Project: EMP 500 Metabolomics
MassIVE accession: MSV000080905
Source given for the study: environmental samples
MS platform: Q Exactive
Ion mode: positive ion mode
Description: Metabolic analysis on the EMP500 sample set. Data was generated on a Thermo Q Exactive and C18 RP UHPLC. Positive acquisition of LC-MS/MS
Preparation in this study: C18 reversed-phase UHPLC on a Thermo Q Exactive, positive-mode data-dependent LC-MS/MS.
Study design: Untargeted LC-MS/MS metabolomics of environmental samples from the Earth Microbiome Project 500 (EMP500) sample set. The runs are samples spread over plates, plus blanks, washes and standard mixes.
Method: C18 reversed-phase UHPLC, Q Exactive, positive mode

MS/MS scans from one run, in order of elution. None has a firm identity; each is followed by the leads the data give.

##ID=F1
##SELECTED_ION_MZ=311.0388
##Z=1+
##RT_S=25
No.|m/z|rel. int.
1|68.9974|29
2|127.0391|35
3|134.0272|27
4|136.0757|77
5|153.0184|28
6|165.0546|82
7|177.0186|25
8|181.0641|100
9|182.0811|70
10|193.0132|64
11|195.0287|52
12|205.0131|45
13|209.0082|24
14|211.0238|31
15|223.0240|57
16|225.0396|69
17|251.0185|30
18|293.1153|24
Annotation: Best ion formula, uncertain: C13H11O9+.
Peak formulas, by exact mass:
- 68.9974 = C3HO2+
- 127.0391 = C6H7O3+ loss of C7H4O6
- 153.0184 = C7H5O4+ loss of C6H6O5
- 165.0546 = C9H9O3+ loss of C4H2O6
- 177.0186 = C9H5O4+ loss of C4H6O5
- 193.0132 = C9H5O5+ loss of C4H6O4
- 195.0287 = C9H7O5+ loss of C4H4O4
- 209.0082 = C9H5O6+ loss of C4H6O3
- 211.0238 = C9H7O6+ loss of C4H4O3
- 223.0240 = C10H7O6+ loss of C3H4O3
- 225.0396 = C10H9O6+ loss of C3H2O3
- 251.0185 = C11H7O7+ loss of C2H4O2

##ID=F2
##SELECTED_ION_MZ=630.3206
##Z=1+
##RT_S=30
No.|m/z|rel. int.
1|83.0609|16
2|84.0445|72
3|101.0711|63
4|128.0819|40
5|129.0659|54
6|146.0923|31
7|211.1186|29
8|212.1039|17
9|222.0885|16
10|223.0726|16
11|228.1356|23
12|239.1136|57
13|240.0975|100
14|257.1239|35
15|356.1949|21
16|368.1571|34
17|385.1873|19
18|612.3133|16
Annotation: Mass differences fit H2O to 612.3133. By mass alone: 146.0923 C5H12N3O2+, 129.0659 C5H9N2O2+, 101.0711 C4H9N2O+, 84.0445 C4H6NO+, 83.0609 C4H7N2+. Tentative formulas, best first: C33H48N3O7S+ (100% of fragment height). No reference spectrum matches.

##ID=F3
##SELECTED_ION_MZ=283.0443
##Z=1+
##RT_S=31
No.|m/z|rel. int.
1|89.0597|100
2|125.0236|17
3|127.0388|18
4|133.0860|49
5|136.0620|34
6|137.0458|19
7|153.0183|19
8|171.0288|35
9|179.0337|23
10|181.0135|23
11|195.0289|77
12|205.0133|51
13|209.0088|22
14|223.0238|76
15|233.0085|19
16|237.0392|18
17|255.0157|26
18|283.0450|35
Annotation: The ion is C12H11O8+.
Peak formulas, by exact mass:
- 125.0236 = C6H5O3+ loss of C6H6O5
- 127.0388 = C6H7O3+ loss of C6H4O5
- 153.0183 = C7H5O4+ loss of C5H6O4
- 171.0288 = C7H7O5+ loss of C5H4O3
- 179.0337 = C9H7O4+ loss of C3H4O4
- 181.0135 = C8H5O5+ loss of C4H6O3
- 195.0289 = C9H7O5+ loss of C3H4O3
- 209.0088 = C9H5O6+ loss of C3H6O2
- 223.0238 = C10H7O6+ loss of C2H4O2
- 237.0392 = C11H9O6+ loss of CH2O2
- 283.0450 = precursor

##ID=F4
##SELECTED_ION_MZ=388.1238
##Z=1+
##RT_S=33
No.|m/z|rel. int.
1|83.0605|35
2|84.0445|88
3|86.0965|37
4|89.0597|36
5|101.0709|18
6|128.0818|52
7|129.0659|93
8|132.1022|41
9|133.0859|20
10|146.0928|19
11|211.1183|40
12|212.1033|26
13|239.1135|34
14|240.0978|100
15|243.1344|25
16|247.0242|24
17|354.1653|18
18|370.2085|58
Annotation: By mass alone: 132.1022 C6H14NO2+, 129.0659 C5H9N2O2+, 128.0818 C5H10N3O+, 101.0709 C4H9N2O+, 89.0597 C4H9O2+, 86.0965 C5H12N+, 84.0445 C4H6NO+, 83.0605 C4H7N2+. Tentative formulas, best first: C17H18N5O6+ (83% of fragment height). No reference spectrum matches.

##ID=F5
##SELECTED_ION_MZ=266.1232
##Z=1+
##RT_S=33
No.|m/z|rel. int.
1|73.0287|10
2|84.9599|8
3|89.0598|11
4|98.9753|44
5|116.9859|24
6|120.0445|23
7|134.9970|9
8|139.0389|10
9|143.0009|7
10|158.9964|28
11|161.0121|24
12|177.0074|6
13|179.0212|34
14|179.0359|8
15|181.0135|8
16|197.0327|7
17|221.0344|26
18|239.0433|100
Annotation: Best ion formula, uncertain: C11H16N5O3+. This scan alone may not settle the call. Much of the strong signal is not assigned to this ion.

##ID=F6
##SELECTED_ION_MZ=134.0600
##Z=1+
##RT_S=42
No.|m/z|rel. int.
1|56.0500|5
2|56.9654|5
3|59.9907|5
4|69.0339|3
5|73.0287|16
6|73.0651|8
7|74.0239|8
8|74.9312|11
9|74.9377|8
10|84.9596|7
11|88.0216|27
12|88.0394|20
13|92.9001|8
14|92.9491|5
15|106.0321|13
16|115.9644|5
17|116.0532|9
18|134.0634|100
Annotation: By mass alone: 69.0339 C4H5O+, 56.0500 C3H6N+. No confident formula. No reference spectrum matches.

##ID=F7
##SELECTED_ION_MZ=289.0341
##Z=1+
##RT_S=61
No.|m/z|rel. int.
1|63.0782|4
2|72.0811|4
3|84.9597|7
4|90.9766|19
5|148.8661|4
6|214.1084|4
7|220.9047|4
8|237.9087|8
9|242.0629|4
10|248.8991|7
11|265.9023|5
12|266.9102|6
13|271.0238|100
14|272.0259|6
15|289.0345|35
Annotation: C14H9O7+; most likely C14H8O7 as [M+H]+. No structure assigned.

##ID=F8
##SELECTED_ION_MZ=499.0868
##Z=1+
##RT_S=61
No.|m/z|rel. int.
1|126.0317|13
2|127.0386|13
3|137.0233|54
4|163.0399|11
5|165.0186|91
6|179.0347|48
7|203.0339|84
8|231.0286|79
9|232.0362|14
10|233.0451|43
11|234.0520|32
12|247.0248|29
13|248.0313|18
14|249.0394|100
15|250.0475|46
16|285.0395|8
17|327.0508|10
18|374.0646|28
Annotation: Tentatively Oc1cc(O)c(Oc2cc(O)cc(O)c2Oc2cc(O)c(-c3c(O)cc(O)cc3O)c(O)c2)c(O)c1 or a related isomer (C24H18O12, [M+H]+).
Peak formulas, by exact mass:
- 126.0317 = C6H6O3+•
- 127.0386 = C6H7O3+
- 137.0233 = C7H5O3+
- 163.0399 = C9H7O3+
- 165.0186 = C8H5O4+
- 179.0347 = C9H7O4+
- 203.0339 = C11H7O4+
- 231.0286 = C12H7O5+
- 232.0362 = C12H8O5+•
- 233.0451 = C12H9O5+
- 234.0520 = C12H10O5+•
- 247.0248 = C12H7O6+
- 248.0313 = C12H8O6+•
- 249.0394 = C12H9O6+
- 250.0475 = C12H10O6+•
- 285.0395 = C15H9O6+
- 327.0508 = C17H11O7+ loss of C7H8O5
- 374.0646 = C18H14O9+•
